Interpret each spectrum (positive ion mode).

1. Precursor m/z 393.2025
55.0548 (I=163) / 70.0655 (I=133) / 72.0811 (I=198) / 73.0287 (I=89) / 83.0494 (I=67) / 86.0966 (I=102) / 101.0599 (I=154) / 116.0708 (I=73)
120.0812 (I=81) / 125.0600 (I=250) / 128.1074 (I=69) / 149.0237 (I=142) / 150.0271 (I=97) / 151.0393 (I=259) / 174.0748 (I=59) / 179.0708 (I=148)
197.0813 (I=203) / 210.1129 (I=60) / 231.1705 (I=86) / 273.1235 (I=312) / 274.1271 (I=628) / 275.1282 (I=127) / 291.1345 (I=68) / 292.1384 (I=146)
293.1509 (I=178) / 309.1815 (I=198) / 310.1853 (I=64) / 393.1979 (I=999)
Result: Low-mass fragments fit 128.1074 C7H14NO+, 125.0600 C7H9O2+, 120.0812 C8H10N+, 116.0708 C5H10NO2+, 101.0599 C5H9O2+, 86.0966 C5H12N+, 83.0494 C5H7O+, 73.0287 C3H5O2+, 72.0811 C4H10N+, 70.0655 C4H8N+, 55.0548 C4H7+. Commonly read as 86.0966 (leucine or isoleucine immonium), 70.0655 (proline immonium), though other structures fit. Elutes at 2.5 min.

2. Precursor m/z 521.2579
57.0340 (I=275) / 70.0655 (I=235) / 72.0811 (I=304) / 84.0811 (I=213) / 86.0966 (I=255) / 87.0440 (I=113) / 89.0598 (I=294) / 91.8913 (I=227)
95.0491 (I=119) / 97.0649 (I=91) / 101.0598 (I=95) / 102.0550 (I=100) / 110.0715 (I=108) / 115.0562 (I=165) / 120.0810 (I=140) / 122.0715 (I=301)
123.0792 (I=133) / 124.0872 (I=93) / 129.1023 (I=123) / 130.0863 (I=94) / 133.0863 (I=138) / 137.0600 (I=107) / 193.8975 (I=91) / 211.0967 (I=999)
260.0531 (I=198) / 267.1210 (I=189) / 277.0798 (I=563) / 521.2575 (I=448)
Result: Low-mass fragments fit 137.0600 C8H9O2+, 133.0863 C6H13O3+, 130.0863 C6H12NO2+, 129.1023 C6H13N2O+, 124.0872 C6H10N3+, 122.0715 C6H8N3+, 120.0810 C8H10N+, 110.0715 C5H8N3+, 102.0550 C4H8NO2+, 101.0598 C5H9O2+, 97.0649 C6H9O+, 95.0491 C6H7O+, 89.0598 C4H9O2+, 87.0440 C4H7O2+, 86.0966 C5H12N+, 84.0811 C5H10N+, 72.0811 C4H10N+, 70.0655 C4H8N+, 57.0340 C3H5O+. Commonly read as 89.0598 (polyethylene glycol unit), 86.0966 (leucine or isoleucine immonium), 84.0811 (lysine or pipecolate immonium), though other structures fit. Elutes at 2.6 min.

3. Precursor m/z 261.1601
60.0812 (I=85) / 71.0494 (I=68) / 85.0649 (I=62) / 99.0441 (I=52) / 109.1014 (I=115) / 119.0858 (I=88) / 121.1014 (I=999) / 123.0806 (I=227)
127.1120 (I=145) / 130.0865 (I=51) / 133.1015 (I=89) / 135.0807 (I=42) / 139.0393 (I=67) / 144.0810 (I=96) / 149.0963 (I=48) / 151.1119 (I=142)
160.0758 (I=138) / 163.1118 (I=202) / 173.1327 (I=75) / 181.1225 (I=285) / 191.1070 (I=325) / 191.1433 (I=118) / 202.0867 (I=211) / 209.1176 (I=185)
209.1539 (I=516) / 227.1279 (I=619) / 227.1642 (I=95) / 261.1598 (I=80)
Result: Tentatively COC(=O)C(Cc1c[nH]c2ccccc12)[N+](C)(C)C (C15H21N2O2, [M]+). This scan alone may not settle the call. Elutes at 2.6 min.
Structure candidates for C15H21N2O2 [M]+, most likely first: 61% COC(=O)C(Cc1c[nH]c2ccccc12)[N+](C)(C)C; 39% none of these
Assigned peaks: 261.1598: precursor; 202.0867: C12H12NO2+ loss of C3H9N; 191.1433: C13H19O+ loss of C2H2N2O; 191.1070: C12H15O2+ loss of C3H6N2; 181.1225: C11H17O2+ loss of C4H4N2; 173.1327: C13H17+ loss of C2H4N2O2; 163.1118: C11H15O+ loss of C4H6N2O; 160.0758: C10H10NO+; 151.1119: C10H15O+; 149.0963: C10H13O+; 144.0810: C10H10N+; 135.0807: C9H11O+; 133.1015: C10H13+; 130.0865: C6H12NO2+; 127.1120: C8H15O+; 123.0806: C8H11O+; 121.1014: C9H13+; 119.0858: C9H11+; 109.1014: C8H13+; 99.0441: C5H7O2+; 85.0649: C5H9O+; 71.0494: C4H7O+; 60.0812: C3H10N+

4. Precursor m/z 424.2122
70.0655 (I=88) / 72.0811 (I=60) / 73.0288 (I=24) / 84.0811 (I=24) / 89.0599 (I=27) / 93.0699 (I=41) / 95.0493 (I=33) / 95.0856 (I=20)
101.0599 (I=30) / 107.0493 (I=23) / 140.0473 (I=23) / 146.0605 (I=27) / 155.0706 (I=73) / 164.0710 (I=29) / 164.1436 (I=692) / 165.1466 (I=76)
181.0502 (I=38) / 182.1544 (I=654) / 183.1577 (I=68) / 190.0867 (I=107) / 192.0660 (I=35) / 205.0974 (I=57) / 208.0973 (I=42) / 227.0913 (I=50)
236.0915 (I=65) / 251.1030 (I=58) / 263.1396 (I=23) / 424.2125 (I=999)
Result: Ion C25H30NO5+, likely [M]+ of C25H30NO5; structure open. Class: Benzene and substituted derivatives. Elutes at 2.8 min.
Assigned peaks: 424.2125: precursor; 236.0915: C12H14NO4+; 227.0913: C11H15O5+; 208.0973: C11H14NO3+; 192.0660: C10H10NO3+; 190.0867: C11H12NO2+; 182.1544: C11H20NO+; 181.0502: C9H9O4+; 164.1436: C11H18N+; 164.0710: C9H10NO2+; 155.0706: C8H11O3+; 101.0599: C5H9O2+; 95.0493: C6H7O+; 93.0699: C7H9+; 72.0811: C4H10N+; 70.0655: C4H8N+

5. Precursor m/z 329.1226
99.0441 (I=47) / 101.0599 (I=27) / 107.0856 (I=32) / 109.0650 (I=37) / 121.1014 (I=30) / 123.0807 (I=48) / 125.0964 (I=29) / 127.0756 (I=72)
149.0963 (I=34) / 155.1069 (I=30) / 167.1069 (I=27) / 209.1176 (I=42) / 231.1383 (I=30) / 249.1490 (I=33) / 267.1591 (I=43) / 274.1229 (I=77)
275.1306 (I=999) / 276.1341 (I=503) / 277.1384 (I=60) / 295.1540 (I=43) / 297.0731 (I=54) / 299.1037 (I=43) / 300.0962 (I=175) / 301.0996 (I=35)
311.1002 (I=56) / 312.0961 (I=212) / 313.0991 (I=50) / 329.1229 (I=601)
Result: Mass differences fit NH3 to 312.0961. Low-mass fragments fit 127.0756 C7H11O2+. Elutes at 2.8 min.

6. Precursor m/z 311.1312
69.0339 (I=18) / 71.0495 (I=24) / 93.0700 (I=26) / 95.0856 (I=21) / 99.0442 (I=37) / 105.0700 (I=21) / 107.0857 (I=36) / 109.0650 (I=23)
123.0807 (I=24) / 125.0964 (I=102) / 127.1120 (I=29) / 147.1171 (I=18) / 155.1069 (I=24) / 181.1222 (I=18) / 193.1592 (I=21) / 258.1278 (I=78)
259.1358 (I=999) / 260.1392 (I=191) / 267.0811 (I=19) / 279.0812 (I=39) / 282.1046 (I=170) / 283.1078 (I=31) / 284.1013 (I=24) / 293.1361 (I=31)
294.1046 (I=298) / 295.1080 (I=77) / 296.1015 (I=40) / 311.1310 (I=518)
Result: [M+H]+ of C19H19ClN2, probably Desloratadine, Clc1ccc2c(c1)CCc1cccnc1C2=C1CCNCC1. Class: Benzazepines. Elutes at 2.9 min.
Structure candidates for C19H19ClN2 [M+H]+, most likely first: 78% Desloratadine, Clc1ccc2c(c1)CCc1cccnc1C2=C1CCNCC1; 4% Clc1ccc2c(c1)CCc1ccncc1C2=C1CCNCC1; 18% none of these
Assigned peaks: 311.1310: precursor; 294.1046: C19H17ClN+ loss of NH3; 282.1046: C18H17ClN+ loss of CH3N; 259.1358: C19H17N+•

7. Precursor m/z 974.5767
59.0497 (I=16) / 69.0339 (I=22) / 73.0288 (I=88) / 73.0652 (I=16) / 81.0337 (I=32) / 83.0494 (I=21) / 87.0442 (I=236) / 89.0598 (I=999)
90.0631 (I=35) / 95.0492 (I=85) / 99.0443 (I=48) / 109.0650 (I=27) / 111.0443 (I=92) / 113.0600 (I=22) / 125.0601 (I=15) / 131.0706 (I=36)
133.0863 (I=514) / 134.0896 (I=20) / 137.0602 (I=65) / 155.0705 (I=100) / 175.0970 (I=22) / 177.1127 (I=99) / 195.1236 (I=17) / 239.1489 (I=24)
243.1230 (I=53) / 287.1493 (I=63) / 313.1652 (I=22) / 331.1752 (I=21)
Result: Low-mass fragments fit 155.0705 C8H11O3+, 137.0602 C8H9O2+, 133.0863 C6H13O3+, 111.0443 C6H7O2+, 95.0492 C6H7O+, 89.0598 C4H9O2+, 87.0442 C4H7O2+, 73.0288 C3H5O2+. Commonly read as 133.0863 (polyethylene glycol unit), 89.0598 (polyethylene glycol unit), though other structures fit. Elutes at 2.9 min.

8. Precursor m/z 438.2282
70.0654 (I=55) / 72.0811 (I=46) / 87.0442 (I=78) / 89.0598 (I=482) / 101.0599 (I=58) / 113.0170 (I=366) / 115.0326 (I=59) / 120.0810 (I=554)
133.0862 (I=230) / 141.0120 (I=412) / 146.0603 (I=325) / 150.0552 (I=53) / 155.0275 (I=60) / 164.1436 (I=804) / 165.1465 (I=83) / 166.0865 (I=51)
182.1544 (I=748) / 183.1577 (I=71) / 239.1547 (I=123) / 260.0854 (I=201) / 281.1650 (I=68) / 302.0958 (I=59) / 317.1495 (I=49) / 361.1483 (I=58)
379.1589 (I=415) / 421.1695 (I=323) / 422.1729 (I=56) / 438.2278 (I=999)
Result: Ion C26H32NO5+, likely [M]+ of C26H32NO5; structure open. Class: Benzene and substituted derivatives. This scan alone may not settle the call. Elutes at 3.0 min.
Assigned peaks: 438.2278: precursor; 182.1544: C11H20NO+; 166.0865: C9H12NO2+; 164.1436: C11H18N+; 150.0552: C8H8NO2+; 146.0603: C9H8NO+; 120.0810: C8H10N+; 101.0599: C5H9O2+; 87.0442: C4H7O2+; 72.0811: C4H10N+; 70.0654: C4H8N+

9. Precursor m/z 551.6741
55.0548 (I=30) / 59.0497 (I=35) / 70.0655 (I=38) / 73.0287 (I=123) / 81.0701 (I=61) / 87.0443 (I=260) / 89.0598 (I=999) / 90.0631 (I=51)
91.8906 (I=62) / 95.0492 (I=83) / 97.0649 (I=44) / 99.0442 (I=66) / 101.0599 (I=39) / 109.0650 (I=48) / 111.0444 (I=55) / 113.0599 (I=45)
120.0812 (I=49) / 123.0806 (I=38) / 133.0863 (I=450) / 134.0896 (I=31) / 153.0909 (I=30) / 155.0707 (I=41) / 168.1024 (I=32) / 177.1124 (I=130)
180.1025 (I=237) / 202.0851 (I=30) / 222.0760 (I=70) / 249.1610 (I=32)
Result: Low-mass fragments fit 133.0863 C6H13O3+, 111.0444 C6H7O2+, 99.0442 C5H7O2+, 95.0492 C6H7O+, 89.0598 C4H9O2+, 87.0443 C4H7O2+, 81.0701 C6H9+, 73.0287 C3H5O2+. Commonly read as 133.0863 (polyethylene glycol unit), 89.0598 (polyethylene glycol unit), though other structures fit. Elutes at 3.3 min.

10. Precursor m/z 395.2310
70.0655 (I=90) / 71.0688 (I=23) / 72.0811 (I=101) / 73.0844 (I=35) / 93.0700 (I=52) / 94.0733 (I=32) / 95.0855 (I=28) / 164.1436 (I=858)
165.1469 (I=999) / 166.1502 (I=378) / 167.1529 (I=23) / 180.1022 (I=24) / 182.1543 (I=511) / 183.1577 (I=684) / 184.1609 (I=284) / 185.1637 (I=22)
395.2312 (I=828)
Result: Low-mass fragments fit 164.1436 C11H18N+, 93.0700 C7H9+, 72.0811 C4H10N+, 70.0655 C4H8N+. Elutes at 3.4 min.

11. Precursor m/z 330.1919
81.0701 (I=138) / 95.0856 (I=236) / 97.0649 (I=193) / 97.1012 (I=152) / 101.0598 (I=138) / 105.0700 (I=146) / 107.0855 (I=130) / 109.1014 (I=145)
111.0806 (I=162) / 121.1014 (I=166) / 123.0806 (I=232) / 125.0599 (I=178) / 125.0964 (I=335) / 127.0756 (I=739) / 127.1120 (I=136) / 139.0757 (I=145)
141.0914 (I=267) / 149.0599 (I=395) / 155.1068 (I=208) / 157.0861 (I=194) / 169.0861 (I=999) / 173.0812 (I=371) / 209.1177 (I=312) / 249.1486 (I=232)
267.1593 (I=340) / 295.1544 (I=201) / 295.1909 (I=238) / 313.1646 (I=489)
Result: Ion C16H28NO6+, likely [M+NH4]+ of C16H24O6; structure open. Elutes at 3.5 min.
Assigned peaks: 313.1646: C16H25O6+ loss of NH3; 295.1544: C16H23O5+ loss of H2O + NH3; 267.1593: C15H23O4+ loss of CH5NO2; 249.1486: C15H21O3+ loss of CH7NO3; 209.1177: C12H17O3+; 173.0812: C8H13O4+; 169.0861: C9H13O3+; 157.0861: C8H13O3+; 155.1068: C9H15O2+; 149.0599: C9H9O2+; 141.0914: C8H13O2+; 139.0757: C8H11O2+; 127.1120: C8H15O+; 127.0756: C7H11O2+; 125.0964: C8H13O+; 125.0599: C7H9O2+; 123.0806: C8H11O+; 121.1014: C9H13+; 111.0806: C7H11O+; 109.1014: C8H13+; 107.0855: C8H11+; 105.0700: C8H9+; 101.0598: C5H9O2+; 97.1012: C7H13+; 97.0649: C6H9O+; 95.0856: C7H11+; 81.0701: C6H9+

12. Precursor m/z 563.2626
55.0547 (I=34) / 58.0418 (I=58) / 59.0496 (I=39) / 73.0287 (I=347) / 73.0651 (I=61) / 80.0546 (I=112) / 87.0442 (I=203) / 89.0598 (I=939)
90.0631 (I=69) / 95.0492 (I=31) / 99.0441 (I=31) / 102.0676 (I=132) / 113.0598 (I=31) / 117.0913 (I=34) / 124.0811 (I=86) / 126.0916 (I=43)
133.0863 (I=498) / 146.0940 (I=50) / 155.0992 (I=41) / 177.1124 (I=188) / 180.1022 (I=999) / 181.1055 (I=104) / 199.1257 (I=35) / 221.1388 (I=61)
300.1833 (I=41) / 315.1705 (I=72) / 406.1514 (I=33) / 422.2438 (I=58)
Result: Low-mass fragments fit 133.0863 C6H13O3+, 89.0598 C4H9O2+, 87.0442 C4H7O2+, 73.0651 C4H9O+, 73.0287 C3H5O2+. Commonly read as 133.0863 (polyethylene glycol unit), 89.0598 (polyethylene glycol unit), though other structures fit. Elutes at 3.6 min.

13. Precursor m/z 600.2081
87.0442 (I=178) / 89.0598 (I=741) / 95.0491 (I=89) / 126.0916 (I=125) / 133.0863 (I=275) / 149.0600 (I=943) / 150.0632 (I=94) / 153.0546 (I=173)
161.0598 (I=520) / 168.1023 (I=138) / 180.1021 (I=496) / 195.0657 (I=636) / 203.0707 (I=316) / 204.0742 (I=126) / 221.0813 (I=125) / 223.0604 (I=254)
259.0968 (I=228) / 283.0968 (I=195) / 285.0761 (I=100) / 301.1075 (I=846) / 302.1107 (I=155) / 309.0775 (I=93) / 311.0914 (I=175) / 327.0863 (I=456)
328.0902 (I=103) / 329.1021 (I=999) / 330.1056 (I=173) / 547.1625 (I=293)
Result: Ion formula probably C30H34NO12+. Elutes at 3.6 min.
Assigned peaks: 547.1625: C30H27O10+ loss of 2 H2O + NH3; 329.1021: C18H17O6+; 327.0863: C18H15O6+; 311.0914: C18H15O5+; 301.1075: C17H17O5+; 285.0761: C16H13O5+; 283.0968: C17H15O4+; 259.0968: C15H15O4+; 223.0604: C11H11O5+; 221.0813: C12H13O4+; 203.0707: C12H11O3+; 195.0657: C10H11O4+; 180.1021: C10H14NO2+; 168.1023: C9H14NO2+; 161.0598: C10H9O2+; 153.0546: C8H9O3+; 149.0600: C9H9O2+; 133.0863: C6H13O3+; 95.0491: C6H7O+; 89.0598: C4H9O2+; 87.0442: C4H7O2+

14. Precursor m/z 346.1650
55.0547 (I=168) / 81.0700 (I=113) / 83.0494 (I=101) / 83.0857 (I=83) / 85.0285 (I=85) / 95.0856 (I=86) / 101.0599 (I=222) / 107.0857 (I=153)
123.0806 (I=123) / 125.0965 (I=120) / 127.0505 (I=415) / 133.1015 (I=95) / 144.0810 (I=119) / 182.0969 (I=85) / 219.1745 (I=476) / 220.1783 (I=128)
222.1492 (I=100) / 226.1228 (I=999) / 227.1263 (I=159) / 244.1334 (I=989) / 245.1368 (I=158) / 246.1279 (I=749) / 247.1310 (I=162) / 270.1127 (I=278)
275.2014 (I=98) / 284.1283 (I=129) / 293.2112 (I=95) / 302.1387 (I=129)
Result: Ion formula probably C19H24NO5+. Elutes at 3.7 min.
Structure candidates for C19H23NO5 [M+H]+, most likely first: 6% COc1ccc(-n2c(C)c(COC(C)=O)c(COC(C)=O)c2C)cc1; 6% CC1=CC2(C)OC1CC2(C#N)OC(=O)C12CCC(C)(C(=O)O1)C2(C)C; 88% none of these
Assigned peaks: 302.1387: C17H20NO4+ loss of C2H4O; 284.1283: C17H18NO3+ loss of C2H6O2; 270.1127: C16H16NO3+ loss of C3H8O2; 246.1279: C18H16N+; 244.1334: C15H18NO2+; 226.1228: C15H16NO+; 222.1492: C13H20NO2+; 182.0969: C13H12N+; 144.0810: C10H10N+; 133.1015: C10H13+; 125.0965: C8H13O+; 123.0806: C8H11O+; 107.0857: C8H11+; 101.0599: C5H9O2+; 95.0856: C7H11+; 85.0285: C4H5O2+; 83.0857: C6H11+; 83.0494: C5H7O+; 81.0700: C6H9+; 55.0547: C4H7+

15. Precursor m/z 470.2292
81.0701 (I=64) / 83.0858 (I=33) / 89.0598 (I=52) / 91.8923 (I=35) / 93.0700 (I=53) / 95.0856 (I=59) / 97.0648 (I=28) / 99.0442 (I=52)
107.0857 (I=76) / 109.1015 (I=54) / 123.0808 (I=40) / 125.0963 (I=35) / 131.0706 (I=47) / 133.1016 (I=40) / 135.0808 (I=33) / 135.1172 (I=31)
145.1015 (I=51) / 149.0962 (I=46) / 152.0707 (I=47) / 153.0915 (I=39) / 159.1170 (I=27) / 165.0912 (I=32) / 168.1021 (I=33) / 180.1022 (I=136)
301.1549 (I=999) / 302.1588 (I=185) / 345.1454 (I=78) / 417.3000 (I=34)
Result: Candidate ion formulas, none certain: C25H32N3O6+ 0.55. The first would be C25H31N3O6 as [M+H]+. Under C25H32N3O6+: fragment formulas: 345.1454 C18H21N2O5+, 301.1549 C17H21N2O3+, 180.1022 C10H14NO2+, 152.0707 C8H10NO2+, 149.0962 C10H13O+, 145.1015 C11H13+, 133.1016 C10H13+, 131.0706 C6H11O3+, 109.1015 C8H13+, 107.0857 C8H11+, 99.0442 C5H7O2+, 95.0856 C7H11+, 93.0700 C7H9+, 81.0701 C6H9+. Elutes at 3.8 min.

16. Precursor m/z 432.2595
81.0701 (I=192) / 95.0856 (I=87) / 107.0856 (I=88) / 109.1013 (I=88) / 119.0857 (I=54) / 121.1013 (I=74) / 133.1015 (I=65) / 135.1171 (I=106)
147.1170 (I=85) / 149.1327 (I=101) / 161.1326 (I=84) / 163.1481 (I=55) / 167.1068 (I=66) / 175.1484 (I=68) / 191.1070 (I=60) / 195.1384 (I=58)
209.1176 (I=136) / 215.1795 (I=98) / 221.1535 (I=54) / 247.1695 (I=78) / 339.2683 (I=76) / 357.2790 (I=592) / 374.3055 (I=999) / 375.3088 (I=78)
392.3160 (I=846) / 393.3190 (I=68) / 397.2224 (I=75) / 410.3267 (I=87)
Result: Ion formula C21H38NO8+; adduct and structure open. This scan alone may not settle the call. Some main peaks are unassigned, so the spectrum may be mixed. Elutes at 3.9 min.

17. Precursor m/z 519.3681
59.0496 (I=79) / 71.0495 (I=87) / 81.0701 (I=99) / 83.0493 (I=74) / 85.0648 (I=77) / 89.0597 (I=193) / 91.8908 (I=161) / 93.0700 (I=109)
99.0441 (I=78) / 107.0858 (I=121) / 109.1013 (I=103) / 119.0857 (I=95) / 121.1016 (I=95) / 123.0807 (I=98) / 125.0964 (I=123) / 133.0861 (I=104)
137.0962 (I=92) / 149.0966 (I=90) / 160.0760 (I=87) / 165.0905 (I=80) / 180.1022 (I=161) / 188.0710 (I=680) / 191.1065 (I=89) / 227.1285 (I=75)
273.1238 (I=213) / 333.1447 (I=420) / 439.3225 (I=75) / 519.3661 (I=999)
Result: Low-mass fragments fit 149.0966 C10H13O+, 137.0962 C9H13O+, 133.0861 C6H13O3+, 125.0964 C8H13O+, 123.0807 C8H11O+, 121.1016 C9H13+, 119.0857 C9H11+, 109.1013 C8H13+, 107.0858 C8H11+, 99.0441 C5H7O2+, 93.0700 C7H9+, 89.0597 C4H9O2+, 85.0648 C5H9O+, 83.0493 C5H7O+, 81.0701 C6H9+, 71.0495 C4H7O+, 59.0496 C3H7O+. Commonly read as 133.0861 (polyethylene glycol unit), 89.0597 (polyethylene glycol unit), though other structures fit. Elutes at 4.0 min.

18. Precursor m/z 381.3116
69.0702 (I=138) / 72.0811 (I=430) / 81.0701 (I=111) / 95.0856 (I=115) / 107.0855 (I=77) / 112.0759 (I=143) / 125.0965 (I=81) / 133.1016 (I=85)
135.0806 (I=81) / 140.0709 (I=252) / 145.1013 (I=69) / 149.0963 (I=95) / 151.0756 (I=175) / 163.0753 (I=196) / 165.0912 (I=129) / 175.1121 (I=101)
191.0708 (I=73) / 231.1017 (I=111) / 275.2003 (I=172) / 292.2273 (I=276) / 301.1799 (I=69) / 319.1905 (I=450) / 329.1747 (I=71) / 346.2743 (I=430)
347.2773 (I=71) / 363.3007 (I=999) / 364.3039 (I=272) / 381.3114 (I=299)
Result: Ion C22H41N2O3+, likely [M+H]+ of C22H40N2O3; structure open. Elutes at 4.2 min.
Assigned peaks: 381.3114: precursor; 363.3007: C22H39N2O2+ loss of H2O; 346.2743: C22H36NO2+ loss of H2O + NH3; 292.2273: C18H30NO2+ loss of C4H11NO; 191.0708: C11H11O3+; 175.1121: C12H15O+; 165.0912: C10H13O2+; 163.0753: C10H11O2+; 151.0756: C9H11O2+; 149.0963: C10H13O+; 145.1013: C11H13+; 140.0709: C7H10NO2+; 135.0806: C9H11O+; 133.1016: C10H13+; 125.0965: C8H13O+; 112.0759: C6H10NO+; 107.0855: C8H11+; 95.0856: C7H11+; 81.0701: C6H9+; 72.0811: C4H10N+; 69.0702: C5H9+

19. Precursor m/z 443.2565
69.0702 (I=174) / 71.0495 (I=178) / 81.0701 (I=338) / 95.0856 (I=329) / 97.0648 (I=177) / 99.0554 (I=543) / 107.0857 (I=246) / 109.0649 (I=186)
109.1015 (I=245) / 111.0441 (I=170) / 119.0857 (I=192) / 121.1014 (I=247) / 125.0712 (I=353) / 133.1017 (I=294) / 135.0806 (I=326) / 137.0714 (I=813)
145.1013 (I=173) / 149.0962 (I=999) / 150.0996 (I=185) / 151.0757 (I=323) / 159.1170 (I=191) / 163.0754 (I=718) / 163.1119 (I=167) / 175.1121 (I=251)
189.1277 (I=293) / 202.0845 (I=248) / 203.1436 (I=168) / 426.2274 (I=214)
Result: Low-mass fragments fit 163.1119 C11H15O+, 159.1170 C12H15+, 151.0757 C9H11O2+, 149.0962 C10H13O+, 145.1013 C11H13+, 137.0714 C7H9N2O+, 135.0806 C9H11O+, 133.1017 C10H13+, 125.0712 C6H9N2O+, 121.1014 C9H13+, 119.0857 C9H11+, 111.0441 C6H7O2+, 109.1015 C8H13+, 109.0649 C7H9O+, 107.0857 C8H11+, 99.0554 C4H7N2O+, 97.0648 C6H9O+, 95.0856 C7H11+, 81.0701 C6H9+, 71.0495 C4H7O+, 69.0702 C5H9+. Candidate ion formulas, none certain: C22H39N2O5S+ 0.38. Elutes at 4.3 min.

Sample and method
Organism: Homo sapiens
Acquired on: Q Exactive
Study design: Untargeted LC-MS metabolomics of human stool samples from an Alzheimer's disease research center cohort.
Material: stool
Title: U19 Stanford ADRC Samples
